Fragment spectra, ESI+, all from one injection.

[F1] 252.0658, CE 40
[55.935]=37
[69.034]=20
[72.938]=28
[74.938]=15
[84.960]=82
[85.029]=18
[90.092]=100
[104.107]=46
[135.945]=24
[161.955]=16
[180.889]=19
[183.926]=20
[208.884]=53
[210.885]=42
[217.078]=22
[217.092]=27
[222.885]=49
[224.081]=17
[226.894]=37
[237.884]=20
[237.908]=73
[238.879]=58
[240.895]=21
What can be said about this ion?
By mass alone: 104.107 C5H14NO+, 90.092 C4H12NO+, 85.029 C4H5O2+, 69.034 C4H5O+. Possible markers: 104.107 (choline). Formula: undetermined. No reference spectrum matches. The spectrum may be mixed. tR 0.9 min.

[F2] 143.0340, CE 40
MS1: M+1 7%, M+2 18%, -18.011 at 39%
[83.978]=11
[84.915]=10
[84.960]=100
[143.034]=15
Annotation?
Best ion formula, uncertain: C6H7O4+. Much of the strong signal is not assigned to this ion. tR 0.9 min.

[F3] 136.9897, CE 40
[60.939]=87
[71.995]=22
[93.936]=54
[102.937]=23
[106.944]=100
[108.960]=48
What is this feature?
Likely inorganic or metal-containing ion. Confidence 0.80. The spectrum may be mixed. tR 1.0 min.

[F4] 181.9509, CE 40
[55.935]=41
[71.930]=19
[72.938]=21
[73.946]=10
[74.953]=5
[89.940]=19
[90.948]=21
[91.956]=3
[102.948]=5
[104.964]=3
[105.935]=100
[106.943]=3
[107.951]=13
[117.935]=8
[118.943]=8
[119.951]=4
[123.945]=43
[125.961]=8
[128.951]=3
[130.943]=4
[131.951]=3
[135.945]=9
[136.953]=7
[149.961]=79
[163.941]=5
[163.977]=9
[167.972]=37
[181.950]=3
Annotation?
Likely inorganic or metal-containing ion. Confidence 0.80. The spectrum may be mixed. tR 1.0 min.

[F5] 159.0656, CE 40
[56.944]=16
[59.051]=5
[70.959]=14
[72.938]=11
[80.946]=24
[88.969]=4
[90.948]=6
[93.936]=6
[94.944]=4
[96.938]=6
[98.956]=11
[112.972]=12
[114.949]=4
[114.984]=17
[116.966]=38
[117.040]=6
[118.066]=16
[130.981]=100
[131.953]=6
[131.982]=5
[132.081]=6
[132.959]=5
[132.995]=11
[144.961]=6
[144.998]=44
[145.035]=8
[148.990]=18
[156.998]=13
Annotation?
Formula: undetermined. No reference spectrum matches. The spectrum may be mixed. tR 1.0 min.

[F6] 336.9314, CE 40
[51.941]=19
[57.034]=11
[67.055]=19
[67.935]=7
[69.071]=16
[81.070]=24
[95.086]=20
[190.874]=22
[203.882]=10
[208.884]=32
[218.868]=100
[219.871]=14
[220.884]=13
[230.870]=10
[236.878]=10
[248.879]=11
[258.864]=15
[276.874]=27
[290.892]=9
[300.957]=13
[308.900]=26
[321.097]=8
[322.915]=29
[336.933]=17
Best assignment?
Likely inorganic or metal-containing ion. Confidence 0.80. The spectrum may be mixed. tR 1.0 min.

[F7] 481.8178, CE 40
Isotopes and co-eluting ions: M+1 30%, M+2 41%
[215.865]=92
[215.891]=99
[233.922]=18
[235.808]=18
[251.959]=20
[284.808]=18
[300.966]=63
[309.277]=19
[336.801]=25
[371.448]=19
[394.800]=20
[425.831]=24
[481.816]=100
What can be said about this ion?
Likely inorganic or metal-containing ion. Confidence 0.65. tR 1.0 min.

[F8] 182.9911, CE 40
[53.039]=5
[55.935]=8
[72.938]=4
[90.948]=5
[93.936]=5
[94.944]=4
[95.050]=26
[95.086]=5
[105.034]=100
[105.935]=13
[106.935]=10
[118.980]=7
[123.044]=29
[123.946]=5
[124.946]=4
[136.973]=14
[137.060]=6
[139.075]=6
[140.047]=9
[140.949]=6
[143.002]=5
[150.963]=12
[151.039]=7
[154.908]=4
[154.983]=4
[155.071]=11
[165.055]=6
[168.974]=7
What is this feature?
Formula: undetermined. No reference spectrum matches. The spectrum may be mixed. tR 1.0 min.

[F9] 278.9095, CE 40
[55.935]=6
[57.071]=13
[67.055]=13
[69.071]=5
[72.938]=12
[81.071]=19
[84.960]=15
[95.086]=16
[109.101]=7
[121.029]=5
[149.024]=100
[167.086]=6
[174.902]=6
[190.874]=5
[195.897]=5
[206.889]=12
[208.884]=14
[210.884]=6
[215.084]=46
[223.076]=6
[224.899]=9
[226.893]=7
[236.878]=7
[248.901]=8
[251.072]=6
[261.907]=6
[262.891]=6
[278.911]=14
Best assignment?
By mass alone: 69.071 C5H9+. Formula: undetermined. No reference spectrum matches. The spectrum may be mixed. tR 1.0 min.

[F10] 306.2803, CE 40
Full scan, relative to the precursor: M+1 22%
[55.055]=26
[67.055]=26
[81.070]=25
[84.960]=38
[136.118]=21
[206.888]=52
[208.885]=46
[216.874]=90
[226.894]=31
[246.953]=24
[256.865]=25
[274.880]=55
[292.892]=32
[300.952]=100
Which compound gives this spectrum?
Best ion formula, uncertain: C20H36NO+. Another ion of the same compound would help confirm this. Much of the strong signal is not assigned to this ion. tR 1.0 min.

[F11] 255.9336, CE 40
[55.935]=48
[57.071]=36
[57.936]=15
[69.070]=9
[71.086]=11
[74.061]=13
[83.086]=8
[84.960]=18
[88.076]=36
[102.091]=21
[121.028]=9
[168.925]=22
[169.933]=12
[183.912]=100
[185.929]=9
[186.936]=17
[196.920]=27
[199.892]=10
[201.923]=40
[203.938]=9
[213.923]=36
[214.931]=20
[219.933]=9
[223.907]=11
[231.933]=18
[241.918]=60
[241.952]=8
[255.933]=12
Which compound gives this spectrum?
Likely inorganic or metal-containing ion. Confidence 0.80. The spectrum may be mixed. tR 1.0 min.

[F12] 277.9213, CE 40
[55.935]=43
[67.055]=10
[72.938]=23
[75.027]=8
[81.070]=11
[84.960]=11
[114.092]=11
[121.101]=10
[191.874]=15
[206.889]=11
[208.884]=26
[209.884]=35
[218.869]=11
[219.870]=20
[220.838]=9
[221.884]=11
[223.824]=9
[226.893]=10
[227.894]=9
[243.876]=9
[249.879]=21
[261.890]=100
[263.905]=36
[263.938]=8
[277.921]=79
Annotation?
Likely inorganic or metal-containing ion. Confidence 0.80. The spectrum may be mixed. tR 1.0 min.

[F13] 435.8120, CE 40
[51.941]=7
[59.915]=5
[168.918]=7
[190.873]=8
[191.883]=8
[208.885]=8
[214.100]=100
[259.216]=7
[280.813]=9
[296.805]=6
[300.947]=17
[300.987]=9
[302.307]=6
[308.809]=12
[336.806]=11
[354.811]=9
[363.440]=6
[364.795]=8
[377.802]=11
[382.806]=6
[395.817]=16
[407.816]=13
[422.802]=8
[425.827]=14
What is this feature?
Likely inorganic or metal-containing ion. Confidence 0.65. tR 1.1 min.

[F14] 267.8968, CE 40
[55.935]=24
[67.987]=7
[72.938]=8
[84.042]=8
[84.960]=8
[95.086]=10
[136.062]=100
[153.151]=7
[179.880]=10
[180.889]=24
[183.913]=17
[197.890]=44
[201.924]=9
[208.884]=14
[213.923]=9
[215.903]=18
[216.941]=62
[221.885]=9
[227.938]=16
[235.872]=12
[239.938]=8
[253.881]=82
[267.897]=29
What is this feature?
Likely inorganic or metal-containing ion. Confidence 0.80. The spectrum may be mixed. tR 1.1 min.

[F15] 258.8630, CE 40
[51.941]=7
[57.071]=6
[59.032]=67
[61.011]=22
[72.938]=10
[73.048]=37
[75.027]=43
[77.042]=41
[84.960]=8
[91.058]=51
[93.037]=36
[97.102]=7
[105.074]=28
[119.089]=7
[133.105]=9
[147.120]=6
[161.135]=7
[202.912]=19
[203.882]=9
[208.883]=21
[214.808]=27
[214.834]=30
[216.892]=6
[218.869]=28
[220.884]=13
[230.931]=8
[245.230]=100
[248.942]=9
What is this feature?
By mass alone: 57.071 C4H9+. Formula: undetermined. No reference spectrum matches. The spectrum may be mixed. tR 1.1 min.

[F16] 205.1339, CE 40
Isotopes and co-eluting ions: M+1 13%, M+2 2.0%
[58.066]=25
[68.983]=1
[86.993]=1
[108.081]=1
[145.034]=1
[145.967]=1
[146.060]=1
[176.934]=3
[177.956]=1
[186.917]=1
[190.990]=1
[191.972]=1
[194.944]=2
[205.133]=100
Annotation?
Candidate ion formulas, none certain: C12H17N2O+, score 0.54. If right, neutral C12H16N2O, [M+H]+. Assuming C12H17N2O+: fragments: 146.060 C9H8NO+, 58.066 C3H8N+. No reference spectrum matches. tR 1.1 min.

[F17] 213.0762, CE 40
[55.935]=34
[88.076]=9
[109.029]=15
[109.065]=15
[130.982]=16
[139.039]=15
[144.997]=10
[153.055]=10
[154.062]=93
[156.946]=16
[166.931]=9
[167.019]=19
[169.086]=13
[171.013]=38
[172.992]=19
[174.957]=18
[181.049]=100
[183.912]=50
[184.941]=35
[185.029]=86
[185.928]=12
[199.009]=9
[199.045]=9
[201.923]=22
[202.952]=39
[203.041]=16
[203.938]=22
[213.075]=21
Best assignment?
C10H13O5+; most likely C10H12O5 as [M+H]+. No structure assigned. Much of the strong signal is not assigned to this ion. The spectrum may be mixed. tR 1.1 min.

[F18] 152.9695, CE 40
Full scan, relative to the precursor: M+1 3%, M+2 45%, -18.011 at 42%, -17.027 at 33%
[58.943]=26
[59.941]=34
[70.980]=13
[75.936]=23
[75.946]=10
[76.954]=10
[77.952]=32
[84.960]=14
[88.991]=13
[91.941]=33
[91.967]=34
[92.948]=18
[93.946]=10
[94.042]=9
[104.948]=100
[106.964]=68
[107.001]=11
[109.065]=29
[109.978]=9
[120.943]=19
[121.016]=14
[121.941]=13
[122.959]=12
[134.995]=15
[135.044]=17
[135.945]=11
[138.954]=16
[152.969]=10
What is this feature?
Likely inorganic or metal-containing ion. Confidence 0.80. tR 1.1 min.

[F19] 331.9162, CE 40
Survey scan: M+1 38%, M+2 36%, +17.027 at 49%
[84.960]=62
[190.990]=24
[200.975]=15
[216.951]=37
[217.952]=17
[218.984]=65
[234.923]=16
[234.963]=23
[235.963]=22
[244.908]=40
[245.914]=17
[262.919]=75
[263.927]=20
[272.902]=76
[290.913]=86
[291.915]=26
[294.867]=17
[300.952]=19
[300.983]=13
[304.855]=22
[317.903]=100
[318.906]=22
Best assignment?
Likely inorganic or metal-containing ion. Confidence 0.80. tR 1.2 min.

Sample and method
Sample origin: Triticum aestivum
Instrument: Thermo Q Exactive HF-X Orbitrap
Extract: 80% methanol
Strain: Zhoumai 22
Method: positive polarity, C18
Material: grain
Run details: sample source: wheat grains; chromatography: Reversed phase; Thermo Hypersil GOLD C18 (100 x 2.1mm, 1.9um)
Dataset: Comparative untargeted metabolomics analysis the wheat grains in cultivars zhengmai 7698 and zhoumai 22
